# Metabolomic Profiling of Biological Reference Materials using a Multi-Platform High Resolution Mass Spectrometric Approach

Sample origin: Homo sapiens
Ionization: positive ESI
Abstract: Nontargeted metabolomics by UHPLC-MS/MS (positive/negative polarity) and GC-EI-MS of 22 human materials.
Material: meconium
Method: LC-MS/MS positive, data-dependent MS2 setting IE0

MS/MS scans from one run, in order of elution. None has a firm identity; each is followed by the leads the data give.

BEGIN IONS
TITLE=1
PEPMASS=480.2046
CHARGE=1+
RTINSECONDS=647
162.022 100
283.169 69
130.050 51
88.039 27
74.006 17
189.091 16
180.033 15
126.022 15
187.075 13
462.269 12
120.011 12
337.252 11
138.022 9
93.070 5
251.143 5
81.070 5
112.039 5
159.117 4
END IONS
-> C24H34NO7S+; most likely C24H33NO7S as [M+H]+. No structure assigned.
Annotated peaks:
- m/z 74.006 C2H4NS+
- m/z 81.070 C6H9+
- m/z 88.039 C3H6NO2+
- m/z 93.070 C7H9+
- m/z 112.039 C5H6NO2+
- m/z 120.011 C3H6NO2S+
- m/z 126.022 C2H8NO3S+
- m/z 130.050 C5H8NO3+
- m/z 138.022 C3H8NO3S+
- m/z 159.117 C12H15+
- m/z 162.022 C5H8NO3S+
- m/z 180.033 C5H10NO4S+
- m/z 187.075 C12H11O2+
- m/z 189.091 C12H13O2+
- m/z 251.143 C18H19O+
- m/z 283.169 C19H23O2+

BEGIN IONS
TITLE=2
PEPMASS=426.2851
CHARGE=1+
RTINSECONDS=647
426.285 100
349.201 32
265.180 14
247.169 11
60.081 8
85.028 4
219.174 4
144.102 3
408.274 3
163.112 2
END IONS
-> Probably CAR 16:3;O2, C23H39NO6, as [M+H]+.
Annotated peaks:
- m/z 60.081 C3H10N+
- m/z 85.028 C4H5O2+
- m/z 144.102 C7H14NO2+
- m/z 163.112 C11H15O+
- m/z 219.174 C15H23O+
- m/z 247.169 C16H23O2+
- m/z 265.180 C16H25O3+
- m/z 349.201 C20H29O5+ loss of C3H11NO
- m/z 408.274 C23H38NO5+ loss of H2O
- m/z 426.285 C23H40NO6+ (precursor)

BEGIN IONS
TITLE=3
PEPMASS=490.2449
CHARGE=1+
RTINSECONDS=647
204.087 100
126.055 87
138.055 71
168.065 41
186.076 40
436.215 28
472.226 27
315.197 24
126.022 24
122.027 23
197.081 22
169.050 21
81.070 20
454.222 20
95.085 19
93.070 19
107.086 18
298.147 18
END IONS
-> C26H36NO8+; most likely C26H35NO8 as [M+H]+. No structure assigned. This scan alone may not settle the call.
Annotated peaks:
- m/z 81.070 C6H9+
- m/z 93.070 C7H9+
- m/z 95.085 C7H11+
- m/z 107.086 C8H11+
- m/z 126.055 C6H8NO2+
- m/z 138.055 C7H8NO2+
- m/z 168.065 C8H10NO3+
- m/z 169.050 C8H9O4+
- m/z 186.076 C8H12NO4+
- m/z 197.081 C10H13O4+
- m/z 204.087 C8H14NO5+
- m/z 315.197 C20H27O3+
- m/z 454.222 C26H32NO6+ loss of 2 H2O
Structure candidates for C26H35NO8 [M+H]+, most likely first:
- CC(=O)NC1C(OC2CC(=O)C3(C)CCC4c5ccc(O)cc5CCC4C23)OC(CO)C(O)C1O 0.12
- CC(=O)NC1C(OC2CC3C4CCc5cc(O)ccc5C4CCC3(C)C2=O)OC(CO)C(O)C1O (in silico) 0.04
- not listed 0.84

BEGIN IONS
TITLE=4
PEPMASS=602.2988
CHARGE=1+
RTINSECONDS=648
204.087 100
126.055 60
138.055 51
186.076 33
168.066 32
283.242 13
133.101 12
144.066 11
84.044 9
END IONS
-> Tentative composition C29H48NO10S+.
Annotated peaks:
- m/z 84.044 C4H6NO+
- m/z 126.055 C6H8NO2+
- m/z 133.101 C10H13+
- m/z 138.055 C7H8NO2+
- m/z 144.066 C6H10NO3+
- m/z 168.066 C8H10NO3+
- m/z 186.076 C8H12NO4+
- m/z 204.087 C8H14NO5+
- m/z 283.242 C21H31+

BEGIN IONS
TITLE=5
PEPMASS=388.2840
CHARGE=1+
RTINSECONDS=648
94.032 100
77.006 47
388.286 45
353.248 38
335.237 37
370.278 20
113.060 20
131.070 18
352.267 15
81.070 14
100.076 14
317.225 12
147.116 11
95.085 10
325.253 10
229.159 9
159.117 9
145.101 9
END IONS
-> Tentative composition C24H38NO3+.
Annotated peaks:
- m/z 81.070 C6H9+
- m/z 95.085 C7H11+
- m/z 100.076 C5H10NO+
- m/z 113.060 C6H9O2+
- m/z 131.070 C6H11O3+
- m/z 145.101 C11H13+
- m/z 147.116 C11H15+
- m/z 159.117 C12H15+
- m/z 229.159 C16H21O+
- m/z 317.225 C24H29+ loss of H9NO3
- m/z 325.253 C23H33O+ loss of CH5NO2
- m/z 335.237 C24H31O+ loss of 2 H2O + NH3
- m/z 353.248 C24H33O2+ loss of H2O + NH3
- m/z 388.286 C24H38NO3+ (precursor)

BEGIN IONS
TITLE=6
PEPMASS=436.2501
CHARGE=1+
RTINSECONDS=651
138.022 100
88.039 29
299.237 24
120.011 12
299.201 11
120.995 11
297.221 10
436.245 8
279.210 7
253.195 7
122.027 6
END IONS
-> Tentative formulas, best first: C24H38NO4S+ (score 0.72, explains 97%). Under C24H38NO4S+: fragment formulas: 299.237 C21H31O+, 299.201 C20H27O2+, 297.221 C21H29O+, 279.210 C21H27+, 253.195 C19H25+, 138.022 C3H8NO3S+, 122.027 C3H8NO2S+, 120.995 C3H5O3S+, 120.011 C3H6NO2S+, 88.039 C3H6NO2+.

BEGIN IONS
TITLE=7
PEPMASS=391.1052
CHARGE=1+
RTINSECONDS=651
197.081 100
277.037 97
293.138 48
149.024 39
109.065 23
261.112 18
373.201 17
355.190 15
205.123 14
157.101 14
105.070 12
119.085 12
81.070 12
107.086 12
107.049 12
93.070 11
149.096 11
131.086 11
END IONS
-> Tentative formulas, best first: C16H23O9S+ (score 0.84, explains 91%). If right, neutral C16H22O9S, [M+H]+. Under C16H23O9S+: assigned ions: 293.138 C16H21O5+, 277.037 C10H13O7S+, 261.112 C15H17O4+, 205.123 C13H17O2+, 197.081 C10H13O4+, 157.101 C12H13+, 149.096 C10H13O+, 149.024 C8H5O3+, 131.086 C10H11+, 119.085 C9H11+, 109.065 C7H9O+, 107.086 C8H11+, 107.049 C7H7O+, 105.070 C8H9+, 93.070 C7H9+, 81.070 C6H9+.

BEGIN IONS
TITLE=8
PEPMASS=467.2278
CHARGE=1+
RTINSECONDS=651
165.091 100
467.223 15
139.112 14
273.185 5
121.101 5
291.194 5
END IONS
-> Tentative formulas, best first: C24H35O9+ (score 0.66, explains 88%); C25H31N4O5+ (score 0.33, explains 96%). Under C24H35O9+: peaks explained: 273.185 C18H25O2+, 165.091 C10H13O2+, 139.112 C9H15O+, 121.101 C9H13+.

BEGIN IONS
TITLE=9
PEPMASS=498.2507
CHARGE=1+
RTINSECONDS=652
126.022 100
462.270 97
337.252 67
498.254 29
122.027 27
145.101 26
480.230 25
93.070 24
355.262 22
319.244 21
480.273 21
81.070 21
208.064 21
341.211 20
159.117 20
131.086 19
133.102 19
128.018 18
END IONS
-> Tentative composition C25H40NO7S+. May be an in-source fragment.
Annotated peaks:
- m/z 81.070 C6H9+
- m/z 93.070 C7H9+
- m/z 122.027 C3H8NO2S+
- m/z 126.022 C2H8NO3S+
- m/z 131.086 C10H11+
- m/z 133.102 C10H13+
- m/z 145.101 C11H13+
- m/z 159.117 C12H15+
- m/z 208.064 C7H14NO4S+
- m/z 337.252 C24H33O+
- m/z 341.211 C22H29O3+
- m/z 355.262 C24H35O2+
- m/z 498.254 C25H40NO7S+ (precursor)

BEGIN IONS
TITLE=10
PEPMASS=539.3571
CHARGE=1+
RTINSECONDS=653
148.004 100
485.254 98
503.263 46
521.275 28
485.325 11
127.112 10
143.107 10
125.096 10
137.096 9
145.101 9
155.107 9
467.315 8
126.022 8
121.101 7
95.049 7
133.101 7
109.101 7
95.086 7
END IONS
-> Mass differences fit 3 H2O to 485.325. By mass alone: 155.107 C9H15O2+, 145.101 C11H13+, 143.107 C8H15O2+, 137.096 C9H13O+, 133.101 C10H13+, 127.112 C8H15O+, 125.096 C8H13O+, 121.101 C9H13+, 109.101 C8H13+, 95.086 C7H11+, 95.049 C6H7O+.

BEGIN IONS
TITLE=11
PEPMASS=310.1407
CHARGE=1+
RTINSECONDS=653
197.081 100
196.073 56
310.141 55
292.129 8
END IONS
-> Tentative composition C17H21NNaO3+.
Annotated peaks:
- m/z 196.073 C11H11NNaO+
- m/z 197.081 C11H12NNaO+•
- m/z 310.141 C17H21NNaO3+ (precursor)

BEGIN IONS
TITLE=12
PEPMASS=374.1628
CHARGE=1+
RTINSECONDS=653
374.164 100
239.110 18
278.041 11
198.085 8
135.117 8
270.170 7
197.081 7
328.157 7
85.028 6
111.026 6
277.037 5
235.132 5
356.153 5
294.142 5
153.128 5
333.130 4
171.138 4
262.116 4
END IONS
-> Tentative composition C17H28NO6S+.
Annotated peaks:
- m/z 85.028 C4H5O2+
- m/z 111.026 C6H7S+
- m/z 135.117 C10H15+
- m/z 153.128 C10H17O+
- m/z 171.138 C10H19O2+
- m/z 197.081 C10H13O4+
- m/z 235.132 C14H19O3+
- m/z 239.110 C13H19O2S+
- m/z 270.170 C14H24NO4+
- m/z 328.157 C16H26NO4S+ loss of CH2O2
- m/z 356.153 C17H26NO5S+ loss of H2O
- m/z 374.164 C17H28NO6S+ (precursor)

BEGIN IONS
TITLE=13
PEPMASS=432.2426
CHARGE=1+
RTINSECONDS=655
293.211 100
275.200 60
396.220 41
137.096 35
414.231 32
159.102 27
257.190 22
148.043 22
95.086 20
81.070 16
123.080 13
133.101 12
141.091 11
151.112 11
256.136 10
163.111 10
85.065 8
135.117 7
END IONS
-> By mass alone: 159.102 C8H15O3+, 151.112 C10H15O+, 141.091 C8H13O2+, 137.096 C9H13O+, 135.117 C10H15+, 133.101 C10H13+, 123.080 C8H11O+, 95.086 C7H11+, 85.065 C5H9O+, 81.070 C6H9+. Tentative formulas, best first: C21H38NO6S+ (score 0.31, explains 100%).

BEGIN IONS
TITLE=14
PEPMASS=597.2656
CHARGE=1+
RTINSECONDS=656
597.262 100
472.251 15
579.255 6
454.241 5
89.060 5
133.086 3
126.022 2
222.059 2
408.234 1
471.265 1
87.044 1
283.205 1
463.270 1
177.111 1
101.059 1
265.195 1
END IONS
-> Mass differences fit H2O to 579.255. By mass alone: 133.086 C6H13O3+, 89.060 C4H9O2+, 87.044 C4H7O2+.

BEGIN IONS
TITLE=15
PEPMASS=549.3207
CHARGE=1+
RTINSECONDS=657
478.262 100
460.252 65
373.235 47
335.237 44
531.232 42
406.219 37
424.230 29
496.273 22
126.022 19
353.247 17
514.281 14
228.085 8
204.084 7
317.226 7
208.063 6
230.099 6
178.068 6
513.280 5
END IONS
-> C26H49N2O8S+; most likely C26H45NO8S as [M+NH4]+. No structure assigned. Likely class: Steroids and steroid derivatives.
Annotated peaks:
- m/z 126.022 C2H8NO3S+
- m/z 178.068 C10H12NS+
- m/z 204.084 C12H14NS+
- m/z 208.063 C7H14NO4S+
- m/z 228.085 C14H14NS+
- m/z 230.099 C14H16NS+
- m/z 317.226 C16H33N2O2S+
- m/z 373.235 C18H33N2O6+
- m/z 460.252 C26H38NO4S+ loss of H11NO4
- m/z 478.262 C26H40NO5S+ loss of H9NO3
- m/z 496.273 C26H42NO6S+ loss of 2 H2O + NH3
- m/z 514.281 C26H44NO7S+ loss of H2O + NH3
Structure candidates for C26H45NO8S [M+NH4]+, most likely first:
- CC(CCC(=O)NCCS(=O)(=O)O)C1CCC2C3C(O)CC4C(O)C(O)CCC4(C)C3CC(O)C12C 0.24
- CC(CCC(=O)NCCS(=O)(=O)O)C1CCC2(O)C3C(O)CC4CC(O)CC(O)C4(C)C3CCC12C 0.09
- CC(CCC(=O)NCCS(=O)(=O)O)C1CCC2C3C(O)C(O)C4CC(O)CCC4(C)C3CC(O)C12C (in silico) 0.05
- not listed 0.62
